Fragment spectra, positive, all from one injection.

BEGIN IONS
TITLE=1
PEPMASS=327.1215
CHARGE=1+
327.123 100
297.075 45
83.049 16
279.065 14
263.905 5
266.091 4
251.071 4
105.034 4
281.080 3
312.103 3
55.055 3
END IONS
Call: Best ion formula, uncertain: C19H19O5+. Estimated probability 0.53. Observed at 14.2 min.
Peak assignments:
  55.055: C4H7+
  83.049: C5H7O+
  105.034: C7H5O+
  251.071: C16H11O3+
  279.065: C17H11O4+
  297.075: C17H13O5+
  327.123: precursor

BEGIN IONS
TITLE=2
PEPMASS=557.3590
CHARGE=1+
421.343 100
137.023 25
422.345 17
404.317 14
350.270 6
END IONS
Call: Candidate ion formulas, none certain: C32H49N2O6+ 0.58. If C32H49N2O6+: assigned ions: 421.343 C25H45N2O3+, 404.317 C25H42NO3+, 350.270 C21H36NO3+, 137.023 C7H5O3+. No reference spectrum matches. Observed at 14.2 min.

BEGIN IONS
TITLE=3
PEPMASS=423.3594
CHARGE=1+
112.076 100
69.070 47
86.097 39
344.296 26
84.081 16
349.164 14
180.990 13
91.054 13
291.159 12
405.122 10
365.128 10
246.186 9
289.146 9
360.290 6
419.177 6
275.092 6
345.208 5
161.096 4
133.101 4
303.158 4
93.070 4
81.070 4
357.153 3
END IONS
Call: Best ion formula, uncertain: C25H47N2O3+. Estimated probability 0.66. Observed at 14.2 min.
Peak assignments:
  69.070: C5H9+
  84.081: C5H10N+
  86.097: C5H12N+
  91.054: C7H7+
  112.076: C6H10NO+
  133.101: C10H13+
  161.096: C11H13O+
  344.296: C23H38NO+
  360.290: C23H38NO2+

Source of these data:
Acquired on: Q-Exactive plus
Preparation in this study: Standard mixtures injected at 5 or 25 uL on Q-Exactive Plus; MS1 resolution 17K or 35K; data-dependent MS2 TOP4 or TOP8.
Run type: standard
Material: NIH standard mixture
Dose: concentration level 1
Method: MS1 resolution 17K, TOP4
Dataset: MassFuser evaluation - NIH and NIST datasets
